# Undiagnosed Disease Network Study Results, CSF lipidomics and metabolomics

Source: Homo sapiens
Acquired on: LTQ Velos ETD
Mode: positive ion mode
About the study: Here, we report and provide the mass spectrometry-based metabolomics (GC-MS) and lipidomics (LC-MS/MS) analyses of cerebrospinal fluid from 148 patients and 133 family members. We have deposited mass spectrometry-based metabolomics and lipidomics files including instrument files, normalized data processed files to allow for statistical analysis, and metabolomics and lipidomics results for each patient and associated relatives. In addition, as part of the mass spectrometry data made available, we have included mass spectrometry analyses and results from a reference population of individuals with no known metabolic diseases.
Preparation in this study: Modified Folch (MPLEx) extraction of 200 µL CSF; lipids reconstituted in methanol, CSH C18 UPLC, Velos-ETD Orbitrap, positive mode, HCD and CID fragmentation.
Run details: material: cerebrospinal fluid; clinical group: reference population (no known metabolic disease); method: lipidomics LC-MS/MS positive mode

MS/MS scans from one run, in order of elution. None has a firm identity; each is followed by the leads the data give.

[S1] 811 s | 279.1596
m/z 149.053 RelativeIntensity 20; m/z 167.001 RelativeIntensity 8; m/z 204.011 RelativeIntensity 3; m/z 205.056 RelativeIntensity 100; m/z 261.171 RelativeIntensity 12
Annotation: Ion formula C16H23O4+; adduct and structure open. A better scan would help confirm this. Much of the strong signal is not assigned to this ion.

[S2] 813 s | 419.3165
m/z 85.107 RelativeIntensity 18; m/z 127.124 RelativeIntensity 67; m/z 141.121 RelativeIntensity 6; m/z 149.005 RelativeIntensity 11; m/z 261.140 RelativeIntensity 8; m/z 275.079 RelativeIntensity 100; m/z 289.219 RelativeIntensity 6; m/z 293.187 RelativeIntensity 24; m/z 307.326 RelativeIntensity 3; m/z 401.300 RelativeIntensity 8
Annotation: Ion formula C26H43O4+; adduct and structure open. A better scan would help confirm this. Much of the strong signal is not assigned to this ion.

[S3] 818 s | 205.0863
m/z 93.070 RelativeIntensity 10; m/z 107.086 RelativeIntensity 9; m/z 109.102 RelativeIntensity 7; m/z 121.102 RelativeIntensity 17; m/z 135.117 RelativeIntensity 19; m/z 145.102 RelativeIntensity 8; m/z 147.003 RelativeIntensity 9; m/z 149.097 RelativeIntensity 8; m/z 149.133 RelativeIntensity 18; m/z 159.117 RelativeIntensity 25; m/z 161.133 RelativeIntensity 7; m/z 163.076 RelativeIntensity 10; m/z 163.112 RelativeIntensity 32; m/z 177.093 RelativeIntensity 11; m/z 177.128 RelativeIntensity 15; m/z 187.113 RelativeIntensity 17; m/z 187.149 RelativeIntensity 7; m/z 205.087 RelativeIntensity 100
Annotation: Ion formula C12H13O3+; adduct and structure open. A better scan would help confirm this.

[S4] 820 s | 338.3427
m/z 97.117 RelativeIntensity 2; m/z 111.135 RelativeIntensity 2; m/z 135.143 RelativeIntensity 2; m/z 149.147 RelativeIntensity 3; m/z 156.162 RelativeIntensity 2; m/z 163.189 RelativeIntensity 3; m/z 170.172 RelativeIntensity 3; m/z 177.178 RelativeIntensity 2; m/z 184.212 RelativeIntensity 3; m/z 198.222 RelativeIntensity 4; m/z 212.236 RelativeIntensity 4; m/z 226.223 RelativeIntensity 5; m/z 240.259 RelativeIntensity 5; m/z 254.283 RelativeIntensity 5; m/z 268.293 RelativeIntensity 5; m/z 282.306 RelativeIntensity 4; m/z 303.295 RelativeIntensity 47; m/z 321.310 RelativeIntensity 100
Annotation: Best ion formula, uncertain: C22H44NO+. A better scan would help confirm this. Much of the strong signal is not assigned to this ion.

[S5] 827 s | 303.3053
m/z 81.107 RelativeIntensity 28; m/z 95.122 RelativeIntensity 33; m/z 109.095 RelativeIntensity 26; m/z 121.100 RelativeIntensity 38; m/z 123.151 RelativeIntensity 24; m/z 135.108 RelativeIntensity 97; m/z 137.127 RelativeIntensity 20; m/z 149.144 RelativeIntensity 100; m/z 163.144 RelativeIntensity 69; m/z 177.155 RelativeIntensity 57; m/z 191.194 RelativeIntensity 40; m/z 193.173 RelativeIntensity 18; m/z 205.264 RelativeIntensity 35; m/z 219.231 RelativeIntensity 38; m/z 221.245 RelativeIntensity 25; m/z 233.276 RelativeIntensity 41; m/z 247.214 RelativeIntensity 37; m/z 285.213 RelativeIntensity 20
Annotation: Ion formula C22H39+; adduct and structure open. A better scan would help confirm this.

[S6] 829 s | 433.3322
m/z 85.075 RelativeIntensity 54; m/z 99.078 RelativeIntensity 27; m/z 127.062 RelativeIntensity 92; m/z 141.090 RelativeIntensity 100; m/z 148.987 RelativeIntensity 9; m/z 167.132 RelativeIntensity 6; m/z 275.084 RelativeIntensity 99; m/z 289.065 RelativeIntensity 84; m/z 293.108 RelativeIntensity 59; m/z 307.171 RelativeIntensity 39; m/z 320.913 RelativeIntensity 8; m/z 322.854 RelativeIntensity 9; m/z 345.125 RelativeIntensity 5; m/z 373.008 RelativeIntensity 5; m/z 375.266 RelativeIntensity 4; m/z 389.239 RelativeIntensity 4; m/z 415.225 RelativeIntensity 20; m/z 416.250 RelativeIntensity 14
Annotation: Best ion formula, uncertain: C27H45O4+. A better scan would help confirm this. Much of the strong signal is not assigned to this ion.

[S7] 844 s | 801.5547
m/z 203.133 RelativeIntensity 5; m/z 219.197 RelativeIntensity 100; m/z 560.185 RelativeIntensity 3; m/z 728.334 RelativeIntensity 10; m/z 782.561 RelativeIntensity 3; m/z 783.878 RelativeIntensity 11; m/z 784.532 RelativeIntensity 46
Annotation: [M+NH4]+ of C48H69N3O6; best candidate, uncertain: Irganox 3114, CC(C)(C)c1cc(Cn2c(=O)n(Cc3cc(C(C)(C)C)c(O)c(C(C)(C)C)c3)c(=O)n(Cc3cc(C(C)(C)C)c(O)c(C(C)(C)C)c3)c2=O)cc(C(C)(C)C)c1O. A better scan would help confirm this. (p = 0.53).
Chance of each structure for C48H69N3O6 [M+NH4]+: Irganox 3114, CC(C)(C)c1cc(Cn2c(=O)n(Cc3cc(C(C)(C)C)c(O)c(C(C)(C)C)c3)c(=O)n(Cc3cc(C(C)(C)C)c(O)c(C(C)(C)C)c3)c2=O)cc(C(C)(C)C)c1O: 53%; something else: 47%
Assigned peaks: 219.197 = C12H27O3+

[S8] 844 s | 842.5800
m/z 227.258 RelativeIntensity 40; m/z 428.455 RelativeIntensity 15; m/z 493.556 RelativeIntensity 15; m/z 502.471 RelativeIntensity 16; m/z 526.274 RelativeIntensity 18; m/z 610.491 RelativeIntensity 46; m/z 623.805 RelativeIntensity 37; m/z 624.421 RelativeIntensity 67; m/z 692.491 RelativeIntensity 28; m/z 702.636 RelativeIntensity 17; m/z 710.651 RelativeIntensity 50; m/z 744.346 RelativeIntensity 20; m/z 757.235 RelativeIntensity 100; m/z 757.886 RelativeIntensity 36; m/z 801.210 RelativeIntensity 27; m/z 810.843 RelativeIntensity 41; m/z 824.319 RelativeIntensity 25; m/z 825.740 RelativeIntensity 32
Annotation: Best ion formula, uncertain: C50H76N5O6+. This ion alone may not settle the call.

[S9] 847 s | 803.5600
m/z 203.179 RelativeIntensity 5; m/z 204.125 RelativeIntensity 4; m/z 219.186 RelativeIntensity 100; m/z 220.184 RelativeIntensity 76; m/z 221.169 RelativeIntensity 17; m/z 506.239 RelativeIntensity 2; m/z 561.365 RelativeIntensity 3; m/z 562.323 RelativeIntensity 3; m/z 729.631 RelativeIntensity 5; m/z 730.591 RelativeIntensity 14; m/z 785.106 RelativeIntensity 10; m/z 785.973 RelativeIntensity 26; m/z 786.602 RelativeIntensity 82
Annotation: Best ion formula, uncertain: C48H73N4O6+. The selected precursor is its M+2 isotope peak.

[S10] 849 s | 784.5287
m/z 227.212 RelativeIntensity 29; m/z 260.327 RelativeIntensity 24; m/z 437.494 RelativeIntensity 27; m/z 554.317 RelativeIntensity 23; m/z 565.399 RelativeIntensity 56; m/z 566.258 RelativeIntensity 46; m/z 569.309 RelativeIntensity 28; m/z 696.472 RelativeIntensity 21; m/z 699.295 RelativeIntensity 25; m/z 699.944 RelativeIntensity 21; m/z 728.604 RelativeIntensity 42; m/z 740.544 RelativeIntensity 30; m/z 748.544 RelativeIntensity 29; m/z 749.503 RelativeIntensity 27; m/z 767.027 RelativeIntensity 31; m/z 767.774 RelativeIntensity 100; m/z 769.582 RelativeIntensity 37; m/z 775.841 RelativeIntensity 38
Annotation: Best ion formula, uncertain: C48H70N3O6+. This ion alone may not settle the call.

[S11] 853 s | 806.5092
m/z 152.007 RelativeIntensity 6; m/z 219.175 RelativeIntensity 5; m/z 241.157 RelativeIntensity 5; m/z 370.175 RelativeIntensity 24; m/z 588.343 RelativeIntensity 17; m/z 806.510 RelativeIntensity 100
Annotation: Tentatively CC(C)Cc1cc(Cn2c(=O)n(Cc3cc(CC(C)C)c(O)c(C(C)(C)C)c3)c(=O)n(Cc3cc(CC(C)C)c(O)c(C(C)(C)C)c3)c2=O)cc(C(C)(C)C)c1O or a related isomer (C48H69N3O6, [M+Na]+). Likely class: Benzene and substituted derivatives. (p = 0.51).
Chance of each structure for C48H69N3O6 [M+Na]+: Irganox 3114, CC(C)(C)c1cc(Cn2c(=O)n(Cc3cc(C(C)(C)C)c(O)c(C(C)(C)C)c3)c(=O)n(Cc3cc(C(C)(C)C)c(O)c(C(C)(C)C)c3)c2=O)cc(C(C)(C)C)c1O: 30%; CC(C)Cc1cc(Cn2c(=O)n(Cc3cc(CC(C)C)c(O)c(C(C)(C)C)c3)c(=O)n(Cc3cc(CC(C)C)c(O)c(C(C)(C)C)c3)c2=O)cc(C(C)(C)C)c1O: 3%; something else: 67%
Assigned peaks: 806.510 = C48H69N3NaO6+ (precursor); 588.343 = C33H47N3NaO5+; 370.175 = C18H25N3NaO4+; 241.157 = C15H22NaO+; 219.175 = C15H23O+; 152.007 = C3H3N3NaO3+

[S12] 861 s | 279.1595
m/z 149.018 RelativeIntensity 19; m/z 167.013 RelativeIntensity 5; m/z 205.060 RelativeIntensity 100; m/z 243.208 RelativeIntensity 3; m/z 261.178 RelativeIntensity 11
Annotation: Ion formula C16H23O4+; adduct and structure open. A better scan would help confirm this. Much of the strong signal is not assigned to this ion.

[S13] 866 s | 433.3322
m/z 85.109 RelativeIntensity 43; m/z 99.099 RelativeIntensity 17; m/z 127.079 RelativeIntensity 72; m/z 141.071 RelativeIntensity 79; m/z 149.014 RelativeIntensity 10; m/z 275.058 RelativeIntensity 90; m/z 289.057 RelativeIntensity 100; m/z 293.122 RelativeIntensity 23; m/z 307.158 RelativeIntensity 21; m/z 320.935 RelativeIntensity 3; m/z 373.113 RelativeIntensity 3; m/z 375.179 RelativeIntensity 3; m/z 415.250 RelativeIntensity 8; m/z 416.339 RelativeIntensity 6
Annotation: Best ion formula, uncertain: C27H45O4+. Much of the strong signal is not assigned to this ion.

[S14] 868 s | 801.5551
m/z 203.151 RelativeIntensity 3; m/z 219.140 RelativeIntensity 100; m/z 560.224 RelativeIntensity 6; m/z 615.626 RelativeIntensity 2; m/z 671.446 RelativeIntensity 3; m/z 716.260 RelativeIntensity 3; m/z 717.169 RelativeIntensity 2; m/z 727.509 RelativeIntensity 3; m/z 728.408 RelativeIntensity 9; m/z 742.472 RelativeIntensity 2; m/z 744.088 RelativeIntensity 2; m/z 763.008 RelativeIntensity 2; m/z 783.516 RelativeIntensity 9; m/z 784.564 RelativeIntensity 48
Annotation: Best ion formula, uncertain: C48H73N4O6+. This ion alone may not settle the call.

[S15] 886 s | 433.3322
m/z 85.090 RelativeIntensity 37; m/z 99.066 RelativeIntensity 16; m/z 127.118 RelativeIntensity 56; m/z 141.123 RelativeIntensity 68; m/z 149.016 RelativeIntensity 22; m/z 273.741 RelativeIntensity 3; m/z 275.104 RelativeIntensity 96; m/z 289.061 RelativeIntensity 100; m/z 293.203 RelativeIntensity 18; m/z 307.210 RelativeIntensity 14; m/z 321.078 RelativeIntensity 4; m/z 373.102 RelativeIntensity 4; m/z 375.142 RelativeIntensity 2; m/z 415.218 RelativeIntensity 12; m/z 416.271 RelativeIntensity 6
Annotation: Best ion formula, uncertain: C27H45O4+. A better scan would help confirm this. Much of the strong signal is not assigned to this ion.

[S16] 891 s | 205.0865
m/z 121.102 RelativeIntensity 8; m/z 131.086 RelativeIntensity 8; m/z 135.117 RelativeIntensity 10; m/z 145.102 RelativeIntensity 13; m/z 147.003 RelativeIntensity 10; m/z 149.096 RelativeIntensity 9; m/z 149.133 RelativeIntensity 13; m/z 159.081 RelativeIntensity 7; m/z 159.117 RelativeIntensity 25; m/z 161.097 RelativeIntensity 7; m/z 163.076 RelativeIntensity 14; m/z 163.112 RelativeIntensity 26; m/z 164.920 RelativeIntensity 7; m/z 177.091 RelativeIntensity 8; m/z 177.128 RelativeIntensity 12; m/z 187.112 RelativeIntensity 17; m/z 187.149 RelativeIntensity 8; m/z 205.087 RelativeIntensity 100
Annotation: Best ion formula, uncertain: C12H13O3+. A better scan would help confirm this.

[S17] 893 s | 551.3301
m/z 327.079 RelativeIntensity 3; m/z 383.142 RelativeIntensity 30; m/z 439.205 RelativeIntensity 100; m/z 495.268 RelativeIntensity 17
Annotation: [M+H]+ of C34H47O4P; best candidate, uncertain: bis(2,4-ditert-butylphenyl) phenyl phosphate, CC(C)(C)c1ccc(OP(=O)(Oc2ccccc2)Oc2ccc(C(C)(C)C)cc2C(C)(C)C)c(C(C)(C)C)c1. Likely class: Organic phosphoric acids and derivatives. (p = 0.55).
Chance of each structure for C34H47O4P [M+H]+: bis(2,4-ditert-butylphenyl) phenyl phosphate, CC(C)(C)c1ccc(OP(=O)(Oc2ccccc2)Oc2ccc(C(C)(C)C)cc2C(C)(C)C)c(C(C)(C)C)c1: 55%; something else: 45%
Assigned peaks: 495.268 = C30H40O4P+ (loss of C4H8); 439.205 = C26H32O4P+; 383.142 = C22H24O4P+

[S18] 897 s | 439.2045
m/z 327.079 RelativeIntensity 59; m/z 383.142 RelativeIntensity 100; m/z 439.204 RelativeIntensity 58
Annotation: Ion C26H32O4P+, likely [M+H]+ of C26H31O4P; structure open. (p = 0.78).
Chance of each structure for C26H31O4P [M+H]+: bis(4-tert-butylphenyl) phenyl phosphate, CC(C)(C)c1ccc(OP(=O)(Oc2ccccc2)Oc2ccc(C(C)(C)C)cc2)cc1: 30%; bis(2-tert-butylphenyl) phenyl phosphate, CC(C)(C)c1ccccc1OP(=O)(Oc1ccccc1)Oc1ccccc1C(C)(C)C: 12%; (2,4-ditert-butylphenyl) diphenyl phosphate, CC(C)(C)c1ccc(OP(=O)(Oc2ccccc2)Oc2ccccc2)c(C(C)(C)C)c1: 3%; something else: 55%
Assigned peaks: 439.204 = C26H32O4P+ (precursor); 383.142 = C22H24O4P+ (loss of C4H8); 327.079 = C18H16O4P+

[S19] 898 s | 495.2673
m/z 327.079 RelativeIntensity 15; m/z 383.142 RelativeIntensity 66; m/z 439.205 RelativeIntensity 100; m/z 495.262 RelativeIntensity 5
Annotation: [M+H]+ of C30H39O4P; best candidate, uncertain: tris(4-tert-butylphenyl) phosphate, CC(C)(C)c1ccc(OP(=O)(Oc2ccc(C(C)(C)C)cc2)Oc2ccc(C(C)(C)C)cc2)cc1. Likely class: Organic phosphoric acids and derivatives. (p = 0.53).
Chance of each structure for C30H39O4P [M+H]+: tris(4-tert-butylphenyl) phosphate, CC(C)(C)c1ccc(OP(=O)(Oc2ccc(C(C)(C)C)cc2)Oc2ccc(C(C)(C)C)cc2)cc1: 53%; Tris(tert-butylphenyl) phosphate, CC(C)(C)c1ccccc1OP(=O)(Oc1ccccc1C(C)(C)C)Oc1ccccc1C(C)(C)C: 9%; tris[4-(2-methylpropyl)phenyl] phosphate, CC(C)Cc1ccc(OP(=O)(Oc2ccc(CC(C)C)cc2)Oc2ccc(CC(C)C)cc2)cc1: 6%; something else: 32%
Assigned peaks: 439.205 = C26H32O4P+ (loss of C4H8); 383.142 = C22H24O4P+; 327.079 = C18H16O4P+

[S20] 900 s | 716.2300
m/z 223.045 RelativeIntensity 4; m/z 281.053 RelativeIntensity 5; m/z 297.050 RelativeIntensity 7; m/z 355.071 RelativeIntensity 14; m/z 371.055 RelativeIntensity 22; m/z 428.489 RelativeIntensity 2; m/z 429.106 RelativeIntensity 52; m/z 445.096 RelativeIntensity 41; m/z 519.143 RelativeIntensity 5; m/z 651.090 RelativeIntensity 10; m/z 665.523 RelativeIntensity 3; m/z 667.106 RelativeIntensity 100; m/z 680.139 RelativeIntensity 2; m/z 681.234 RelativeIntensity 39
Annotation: Reads as siloxane background ion. A better scan would help confirm this. (p = 0.93)

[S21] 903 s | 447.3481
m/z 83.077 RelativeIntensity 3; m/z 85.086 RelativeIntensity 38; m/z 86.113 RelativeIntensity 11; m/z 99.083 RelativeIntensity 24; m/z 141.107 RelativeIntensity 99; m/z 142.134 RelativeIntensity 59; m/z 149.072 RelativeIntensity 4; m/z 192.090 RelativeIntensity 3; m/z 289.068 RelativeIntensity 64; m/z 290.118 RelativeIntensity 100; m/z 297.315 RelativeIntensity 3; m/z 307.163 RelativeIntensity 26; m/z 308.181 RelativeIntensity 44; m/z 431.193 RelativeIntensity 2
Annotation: Ion formula C28H47O4+; adduct and structure open. A better scan would help confirm this. Much of the strong signal is not assigned to this ion.

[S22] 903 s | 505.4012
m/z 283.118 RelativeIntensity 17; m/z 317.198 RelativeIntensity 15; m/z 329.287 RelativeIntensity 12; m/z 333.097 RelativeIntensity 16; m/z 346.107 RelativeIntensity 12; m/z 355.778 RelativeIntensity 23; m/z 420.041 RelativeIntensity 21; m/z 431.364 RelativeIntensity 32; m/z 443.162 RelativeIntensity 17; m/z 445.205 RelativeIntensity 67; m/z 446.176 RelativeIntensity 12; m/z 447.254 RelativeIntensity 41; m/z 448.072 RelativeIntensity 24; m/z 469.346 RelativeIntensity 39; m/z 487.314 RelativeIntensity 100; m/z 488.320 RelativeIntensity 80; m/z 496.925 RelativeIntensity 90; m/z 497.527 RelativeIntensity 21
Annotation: Best ion formula, uncertain: C30H53N2O4+. A better scan would help confirm this. Much of the strong signal is not assigned to this ion.

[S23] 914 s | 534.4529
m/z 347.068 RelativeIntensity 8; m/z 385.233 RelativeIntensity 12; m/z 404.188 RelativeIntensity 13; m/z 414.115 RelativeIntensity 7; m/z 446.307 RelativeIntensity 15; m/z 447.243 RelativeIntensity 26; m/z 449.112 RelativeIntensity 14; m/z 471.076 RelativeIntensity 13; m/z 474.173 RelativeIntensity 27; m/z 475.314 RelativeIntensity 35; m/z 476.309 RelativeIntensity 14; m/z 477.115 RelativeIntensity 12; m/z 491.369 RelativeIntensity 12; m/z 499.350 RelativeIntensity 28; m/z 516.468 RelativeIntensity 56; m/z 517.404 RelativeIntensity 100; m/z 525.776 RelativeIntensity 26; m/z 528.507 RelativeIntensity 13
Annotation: Best ion formula, uncertain: C33H60NO4+. A better scan would help confirm this. Much of the strong signal is not assigned to this ion.

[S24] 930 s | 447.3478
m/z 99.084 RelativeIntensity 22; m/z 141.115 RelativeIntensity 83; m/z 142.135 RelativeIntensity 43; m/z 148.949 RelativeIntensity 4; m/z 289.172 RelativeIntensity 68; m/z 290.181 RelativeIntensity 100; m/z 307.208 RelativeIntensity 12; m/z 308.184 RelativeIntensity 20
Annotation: Best ion formula, uncertain: C28H47O4+. A better scan would help confirm this. Much of the strong signal is not assigned to this ion.

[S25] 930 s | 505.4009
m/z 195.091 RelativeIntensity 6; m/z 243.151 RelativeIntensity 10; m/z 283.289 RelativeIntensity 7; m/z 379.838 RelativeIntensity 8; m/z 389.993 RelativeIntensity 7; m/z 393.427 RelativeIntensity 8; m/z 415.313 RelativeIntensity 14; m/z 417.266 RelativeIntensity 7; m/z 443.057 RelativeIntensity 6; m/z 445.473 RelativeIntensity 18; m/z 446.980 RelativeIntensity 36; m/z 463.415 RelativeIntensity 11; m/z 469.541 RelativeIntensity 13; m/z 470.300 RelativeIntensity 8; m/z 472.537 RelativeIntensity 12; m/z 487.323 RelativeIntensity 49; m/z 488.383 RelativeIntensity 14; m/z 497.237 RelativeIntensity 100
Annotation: Best ion formula, uncertain: C30H53N2O4+. A better scan would help confirm this. Much of the strong signal is not assigned to this ion.
